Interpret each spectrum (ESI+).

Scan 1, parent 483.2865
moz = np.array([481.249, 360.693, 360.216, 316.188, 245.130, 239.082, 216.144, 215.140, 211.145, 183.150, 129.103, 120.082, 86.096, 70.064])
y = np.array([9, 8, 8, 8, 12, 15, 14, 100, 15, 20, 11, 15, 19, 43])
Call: By mass alone: 129.103 C6H13N2O+, 86.096 C5H12N+. Possible markers: 86.096 (leucine or isoleucine immonium). It comes off at 238 s.

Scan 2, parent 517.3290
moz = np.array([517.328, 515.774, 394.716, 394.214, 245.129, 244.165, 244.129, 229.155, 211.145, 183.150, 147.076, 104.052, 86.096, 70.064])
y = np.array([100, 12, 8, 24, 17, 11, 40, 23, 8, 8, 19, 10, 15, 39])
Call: By mass alone: 147.076 C5H11N2O3+, 86.096 C5H12N+. Possible markers: 86.096 (leucine or isoleucine immonium). It comes off at 237 s.

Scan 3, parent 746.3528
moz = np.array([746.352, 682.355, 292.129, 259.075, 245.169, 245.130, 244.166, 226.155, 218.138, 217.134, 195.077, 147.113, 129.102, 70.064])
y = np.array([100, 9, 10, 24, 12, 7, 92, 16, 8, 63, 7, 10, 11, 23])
annotation = ["C35H52N7O9S+ (precursor)", "C34H48N7O8+ (loss of CH4OS)", "C14H18N3O4+", "", "", "C14H17N2O2+", "C11H22N3O3+", "C11H20N3O2+", "", "C13H17N2O+", "C9H11N2O3+", "C6H15N2O2+", "C6H13N2O+", ""]
Call: Ion C35H52N7O9S+, likely [M+H]+ of C35H51N7O9S; structure open. Class: Polypeptides. (p = 0.88). It comes off at 237 s.
Possible structures for C35H51N7O9S [M+H]+ (probability): CS(=O)CCC(NC(=O)C1CCC(=O)N1)C(=O)N1CCCC1C(=O)NC(Cc1ccccc1)C(=O)N1CCCC1C(=O)NC(CCCCN)C(=O)O (in silico): 20%; other: 80%

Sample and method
Source: Burkholderia
MS platform: impact
Sample: strain: Burkholderia thailandensis E264; time: 24 h; extract: solid-phase extraction; medium: LB
Project: Burkholderia trimethoprim LB
Keywords: Burkholderia, Trimethoprim
Accession: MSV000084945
